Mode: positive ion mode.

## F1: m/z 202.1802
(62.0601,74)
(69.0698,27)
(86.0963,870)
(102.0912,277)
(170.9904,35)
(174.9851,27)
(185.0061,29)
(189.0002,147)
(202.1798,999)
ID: [M+H]+ of C11H23NO2; best candidate, uncertain: 4-Hydroxy-1-(2-hydroxyethyl)-2,2,6,6-tetramethylpiperidine, CC1(C)CC(O)CC(C)(C)N1CCO. Observed at 2.7 min.
Structure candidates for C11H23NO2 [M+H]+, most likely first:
- 4-Hydroxy-1-(2-hydroxyethyl)-2,2,6,6-tetramethylpiperidine, CC1(C)CC(O)CC(C)(C)N1CCO: 61%
- 2,2-diethyl-1-hydroxy-6,6-dimethylpiperidin-4-ol, CCC1(CC)CC(O)CC(C)(C)N1O: 4%
- 1-ethoxy-2,2,6,6-tetramethylpiperidin-4-ol, CCON1C(C)(C)CC(O)CC1(C)C: 3%
- 1-(1-hydroxyethyl)-2,2,6,6-tetramethylpiperidin-4-ol, CC(O)N1C(C)(C)CC(O)CC1(C)C: 3%
- 1-hydroxy-2,2,6-trimethyl-6-propylpiperidin-4-ol, CCCC1(C)CC(O)CC(C)(C)N1O: 3%
- something else: 26%
Peak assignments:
- 202.1798 C11H24NO2+ (precursor)
- 102.0912 C5H12NO+
- 86.0963 C5H12N+
- 62.0601 C2H8NO+

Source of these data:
Source: Mus musculus
Instrument: Q Exactive HF
Study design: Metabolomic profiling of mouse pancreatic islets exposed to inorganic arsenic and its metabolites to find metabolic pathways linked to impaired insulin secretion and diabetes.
Sample metadata: material: pancreatic islets
Title: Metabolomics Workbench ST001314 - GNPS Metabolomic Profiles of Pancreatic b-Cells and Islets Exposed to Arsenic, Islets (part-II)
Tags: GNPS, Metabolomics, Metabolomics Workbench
